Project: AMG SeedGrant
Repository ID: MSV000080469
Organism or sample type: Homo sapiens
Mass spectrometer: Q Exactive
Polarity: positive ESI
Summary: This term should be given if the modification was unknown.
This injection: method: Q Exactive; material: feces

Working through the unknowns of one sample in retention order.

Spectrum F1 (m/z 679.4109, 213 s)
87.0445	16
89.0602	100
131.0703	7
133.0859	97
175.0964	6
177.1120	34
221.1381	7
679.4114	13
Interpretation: Small ions: 133.0859 C6H13O3+, 131.0703 C6H11O3+, 89.0602 C4H9O2+, 87.0445 C4H7O2+. Commonly read as 133.0859 (polyethylene glycol unit), 89.0602 (polyethylene glycol unit), though other structures fit.

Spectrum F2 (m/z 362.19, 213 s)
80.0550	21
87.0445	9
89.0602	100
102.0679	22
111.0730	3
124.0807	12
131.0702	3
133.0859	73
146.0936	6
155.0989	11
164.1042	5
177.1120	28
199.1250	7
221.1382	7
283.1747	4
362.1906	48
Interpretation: Small ions: 133.0859 C6H13O3+, 89.0602 C4H9O2+, 87.0445 C4H7O2+. Commonly read as 133.0859 (polyethylene glycol unit), 89.0602 (polyethylene glycol unit), though other structures fit.

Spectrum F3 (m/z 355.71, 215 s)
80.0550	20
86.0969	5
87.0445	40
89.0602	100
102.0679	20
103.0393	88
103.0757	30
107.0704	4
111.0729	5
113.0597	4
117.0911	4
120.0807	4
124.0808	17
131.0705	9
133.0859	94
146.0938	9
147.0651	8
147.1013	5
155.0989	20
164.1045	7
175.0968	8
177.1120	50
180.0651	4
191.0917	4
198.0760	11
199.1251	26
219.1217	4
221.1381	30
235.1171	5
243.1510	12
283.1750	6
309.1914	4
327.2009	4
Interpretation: Small ions: 133.0859 C6H13O3+, 131.0705 C6H11O3+, 103.0757 C5H11O2+, 103.0393 C4H7O3+, 89.0602 C4H9O2+, 87.0445 C4H7O2+, 86.0969 C5H12N+. Commonly read as 133.0859 (polyethylene glycol unit), 89.0602 (polyethylene glycol unit), though other structures fit.

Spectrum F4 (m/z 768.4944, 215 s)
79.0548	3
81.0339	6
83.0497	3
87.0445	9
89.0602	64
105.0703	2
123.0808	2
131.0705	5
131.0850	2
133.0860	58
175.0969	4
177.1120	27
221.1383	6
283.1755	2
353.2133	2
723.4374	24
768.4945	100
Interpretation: Small ions: 133.0860 C6H13O3+, 131.0705 C6H11O3+, 89.0602 C4H9O2+, 87.0445 C4H7O2+, 81.0339 C5H5O+. Commonly read as 133.0860 (polyethylene glycol unit), 89.0602 (polyethylene glycol unit), though other structures fit.

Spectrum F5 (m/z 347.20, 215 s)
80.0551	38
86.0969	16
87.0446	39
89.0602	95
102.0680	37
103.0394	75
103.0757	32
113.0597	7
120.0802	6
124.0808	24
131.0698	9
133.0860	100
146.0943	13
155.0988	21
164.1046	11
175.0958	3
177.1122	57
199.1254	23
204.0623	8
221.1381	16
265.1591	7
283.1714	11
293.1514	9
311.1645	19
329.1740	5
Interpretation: Likely magnesium adduct ion: MgC18H31N2OS+.

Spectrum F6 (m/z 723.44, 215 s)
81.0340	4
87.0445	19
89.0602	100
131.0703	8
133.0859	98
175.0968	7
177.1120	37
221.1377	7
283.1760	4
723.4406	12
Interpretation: Small ions: 133.0859 C6H13O3+, 131.0703 C6H11O3+, 89.0602 C4H9O2+, 87.0445 C4H7O2+. Commonly read as 133.0859 (polyethylene glycol unit), 89.0602 (polyethylene glycol unit), though other structures fit.

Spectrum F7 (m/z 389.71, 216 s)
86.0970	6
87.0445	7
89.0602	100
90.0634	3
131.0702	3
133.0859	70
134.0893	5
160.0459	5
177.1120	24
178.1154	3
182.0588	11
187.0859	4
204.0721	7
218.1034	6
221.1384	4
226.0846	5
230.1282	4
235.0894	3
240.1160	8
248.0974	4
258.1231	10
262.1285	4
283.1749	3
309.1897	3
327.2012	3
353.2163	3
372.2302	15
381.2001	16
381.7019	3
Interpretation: Small ions: 133.0859 C6H13O3+, 89.0602 C4H9O2+, 87.0445 C4H7O2+, 86.0970 C5H12N+. Commonly read as 133.0859 (polyethylene glycol unit), 89.0602 (polyethylene glycol unit), though other structures fit.

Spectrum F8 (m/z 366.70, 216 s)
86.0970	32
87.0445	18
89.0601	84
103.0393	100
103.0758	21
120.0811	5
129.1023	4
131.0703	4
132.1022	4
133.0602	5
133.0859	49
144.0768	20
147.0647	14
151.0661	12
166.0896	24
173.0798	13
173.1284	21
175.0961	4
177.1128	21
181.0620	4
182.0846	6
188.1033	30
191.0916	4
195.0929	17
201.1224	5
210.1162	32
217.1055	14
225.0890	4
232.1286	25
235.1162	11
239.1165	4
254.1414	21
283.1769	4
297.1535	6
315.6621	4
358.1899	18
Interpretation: Small ions: 144.0768 C5H10N3O2+, 133.0859 C6H13O3+, 103.0758 C5H11O2+, 103.0393 C4H7O3+, 89.0601 C4H9O2+, 87.0445 C4H7O2+, 86.0970 C5H12N+. Commonly read as 133.0859 (polyethylene glycol unit), 89.0601 (polyethylene glycol unit), 86.0970 (leucine or isoleucine immonium), though other structures fit.

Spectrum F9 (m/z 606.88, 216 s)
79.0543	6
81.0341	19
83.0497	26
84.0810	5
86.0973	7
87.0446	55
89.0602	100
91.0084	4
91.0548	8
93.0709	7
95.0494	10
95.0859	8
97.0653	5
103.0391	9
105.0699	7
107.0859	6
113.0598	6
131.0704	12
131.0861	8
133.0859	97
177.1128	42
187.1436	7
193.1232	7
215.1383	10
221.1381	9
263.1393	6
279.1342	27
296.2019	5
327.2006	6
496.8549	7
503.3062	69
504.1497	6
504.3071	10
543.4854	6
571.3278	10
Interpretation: Small ions: 133.0859 C6H13O3+, 131.0861 C10H11+, 131.0704 C6H11O3+, 113.0598 C6H9O2+, 107.0859 C8H11+, 105.0699 C8H9+, 103.0391 C4H7O3+, 97.0653 C6H9O+, 95.0859 C7H11+, 95.0494 C6H7O+, 91.0548 C7H7+, 89.0602 C4H9O2+, 87.0446 C4H7O2+, 83.0497 C5H7O+, 81.0341 C5H5O+, 79.0543 C6H7+. Commonly read as 133.0859 (polyethylene glycol unit), 89.0602 (polyethylene glycol unit), though other structures fit.

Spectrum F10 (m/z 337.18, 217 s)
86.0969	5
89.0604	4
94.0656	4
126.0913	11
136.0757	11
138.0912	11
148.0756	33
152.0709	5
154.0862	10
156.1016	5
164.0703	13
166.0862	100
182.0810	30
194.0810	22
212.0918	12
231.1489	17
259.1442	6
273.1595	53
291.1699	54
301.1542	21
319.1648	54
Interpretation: Small ions: 136.0757 C8H10NO+, 126.0913 C7H12NO+, 86.0969 C5H12N+.

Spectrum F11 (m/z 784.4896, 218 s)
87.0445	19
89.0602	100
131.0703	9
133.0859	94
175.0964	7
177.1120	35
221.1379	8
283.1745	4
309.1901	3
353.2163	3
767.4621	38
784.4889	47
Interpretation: Small ions: 133.0859 C6H13O3+, 131.0703 C6H11O3+, 89.0602 C4H9O2+, 87.0445 C4H7O2+. Commonly read as 133.0859 (polyethylene glycol unit), 89.0602 (polyethylene glycol unit), though other structures fit.

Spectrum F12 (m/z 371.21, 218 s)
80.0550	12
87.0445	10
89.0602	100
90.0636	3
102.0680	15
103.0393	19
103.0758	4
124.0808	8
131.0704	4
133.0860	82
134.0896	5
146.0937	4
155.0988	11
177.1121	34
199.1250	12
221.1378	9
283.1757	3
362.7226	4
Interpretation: Small ions: 133.0860 C6H13O3+, 103.0393 C4H7O3+, 89.0602 C4H9O2+, 87.0445 C4H7O2+. Commonly read as 133.0860 (polyethylene glycol unit), 89.0602 (polyethylene glycol unit), though other structures fit.

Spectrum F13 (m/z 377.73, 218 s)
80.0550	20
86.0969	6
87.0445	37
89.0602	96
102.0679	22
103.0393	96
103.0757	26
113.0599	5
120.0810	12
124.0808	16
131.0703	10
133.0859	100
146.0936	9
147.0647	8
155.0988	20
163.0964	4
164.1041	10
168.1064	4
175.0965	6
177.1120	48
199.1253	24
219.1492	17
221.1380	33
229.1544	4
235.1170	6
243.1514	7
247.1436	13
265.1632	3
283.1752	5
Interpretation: Small ions: 133.0859 C6H13O3+, 131.0703 C6H11O3+, 120.0810 C8H10N+, 103.0757 C5H11O2+, 103.0393 C4H7O3+, 89.0602 C4H9O2+, 87.0445 C4H7O2+, 86.0969 C5H12N+. Commonly read as 133.0859 (polyethylene glycol unit), 89.0602 (polyethylene glycol unit), though other structures fit.

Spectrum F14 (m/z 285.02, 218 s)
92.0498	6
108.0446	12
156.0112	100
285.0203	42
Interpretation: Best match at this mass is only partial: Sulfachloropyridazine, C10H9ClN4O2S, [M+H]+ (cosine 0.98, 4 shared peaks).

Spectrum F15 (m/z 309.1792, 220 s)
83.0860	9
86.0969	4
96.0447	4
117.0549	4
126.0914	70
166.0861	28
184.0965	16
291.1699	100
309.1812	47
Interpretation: Small ions: 126.0914 C7H12NO+, 83.0860 C6H11+.

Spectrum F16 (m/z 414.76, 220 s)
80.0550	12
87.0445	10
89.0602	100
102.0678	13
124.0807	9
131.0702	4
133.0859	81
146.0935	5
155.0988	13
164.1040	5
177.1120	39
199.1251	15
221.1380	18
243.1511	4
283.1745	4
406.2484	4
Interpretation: Small ions: 133.0859 C6H13O3+, 89.0602 C4H9O2+, 87.0445 C4H7O2+. Commonly read as 133.0859 (polyethylene glycol unit), 89.0602 (polyethylene glycol unit), though other structures fit.
